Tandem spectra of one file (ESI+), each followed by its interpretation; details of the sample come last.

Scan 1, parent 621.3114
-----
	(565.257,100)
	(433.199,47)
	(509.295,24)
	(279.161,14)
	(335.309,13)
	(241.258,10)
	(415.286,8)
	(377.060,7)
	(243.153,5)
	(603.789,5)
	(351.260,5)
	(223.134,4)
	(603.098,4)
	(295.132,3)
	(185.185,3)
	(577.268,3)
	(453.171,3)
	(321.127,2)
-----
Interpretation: The ion is C33H51O7P2+. A better scan would help confirm this. RT = 38.2 min

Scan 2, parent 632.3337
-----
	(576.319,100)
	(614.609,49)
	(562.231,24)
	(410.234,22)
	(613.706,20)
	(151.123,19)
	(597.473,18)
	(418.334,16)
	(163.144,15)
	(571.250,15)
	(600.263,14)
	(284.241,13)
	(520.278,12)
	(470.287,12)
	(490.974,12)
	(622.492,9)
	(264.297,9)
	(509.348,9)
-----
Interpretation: Small ions: 163.144 C7H19N2O2+, 151.123 C9H15N2+. RT = 38.3 min

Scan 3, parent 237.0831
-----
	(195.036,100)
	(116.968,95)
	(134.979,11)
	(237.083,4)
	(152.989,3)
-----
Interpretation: Likely calcium adduct ion: CaC8H21O3S+. RT = 38.4 min

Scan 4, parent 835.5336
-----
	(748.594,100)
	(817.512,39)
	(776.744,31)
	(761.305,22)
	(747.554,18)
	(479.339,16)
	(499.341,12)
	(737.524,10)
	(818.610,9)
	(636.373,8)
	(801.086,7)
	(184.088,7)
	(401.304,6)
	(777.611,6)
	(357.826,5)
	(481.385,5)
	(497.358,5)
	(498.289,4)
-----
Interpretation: Best ion formula, uncertain: C48H76NaO10+. RT = 38.7 min

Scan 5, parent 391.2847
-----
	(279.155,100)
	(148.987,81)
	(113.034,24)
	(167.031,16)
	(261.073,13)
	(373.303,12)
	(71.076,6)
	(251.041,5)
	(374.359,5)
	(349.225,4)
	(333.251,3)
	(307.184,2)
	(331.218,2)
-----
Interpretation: Best ion formula, uncertain: C24H39O4+. A better scan would help confirm this. Some main peaks are unassigned, so the spectrum may be mixed. RT = 38.9 min

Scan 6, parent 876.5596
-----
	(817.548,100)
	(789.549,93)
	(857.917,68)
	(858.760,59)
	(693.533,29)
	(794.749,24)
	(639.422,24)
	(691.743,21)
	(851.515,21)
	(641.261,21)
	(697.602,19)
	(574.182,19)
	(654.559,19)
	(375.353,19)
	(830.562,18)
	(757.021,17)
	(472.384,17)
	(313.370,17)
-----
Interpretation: Best ion formula, uncertain: C43H84NNaO13P+. Another ion of the same compound would help confirm this. RT = 38.9 min

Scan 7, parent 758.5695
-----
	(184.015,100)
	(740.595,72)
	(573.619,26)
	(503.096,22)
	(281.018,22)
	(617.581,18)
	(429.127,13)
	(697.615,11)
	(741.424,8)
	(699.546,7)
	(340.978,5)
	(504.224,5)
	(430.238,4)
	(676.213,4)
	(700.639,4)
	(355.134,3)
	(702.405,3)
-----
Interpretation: Likely formula C42H80NO8P ([M+H]+, ion C42H81NO8P+). Likely class: Glycerophospholipids. RT = 39.2 min

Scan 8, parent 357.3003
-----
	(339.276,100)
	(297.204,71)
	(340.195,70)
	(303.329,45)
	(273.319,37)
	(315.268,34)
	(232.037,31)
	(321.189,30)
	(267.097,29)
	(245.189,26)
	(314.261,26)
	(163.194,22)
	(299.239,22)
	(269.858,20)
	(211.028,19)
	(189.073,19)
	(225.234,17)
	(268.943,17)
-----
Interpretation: The ion is C21H41O4+. A better scan would help confirm this. RT = 39.2 min

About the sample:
Organism or sample type: Homo sapiens
Instrument: LTQ Orbitrap Velos
Preparation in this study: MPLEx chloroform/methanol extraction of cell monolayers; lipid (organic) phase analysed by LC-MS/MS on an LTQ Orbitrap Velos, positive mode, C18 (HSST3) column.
Run details: time: 12 h; treatment: mock infection; extract: MPLEx chloroform/methanol, organic phase (lipids); material: cultured lung cells, lipid extract; method: lipidomics LC-MS/MS, positive mode, C18 column, LTQ Orbitrap Velos; strain: Calu-3
Project: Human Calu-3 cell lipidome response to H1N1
Keywords: omics, lipidomics, H7N9
Repository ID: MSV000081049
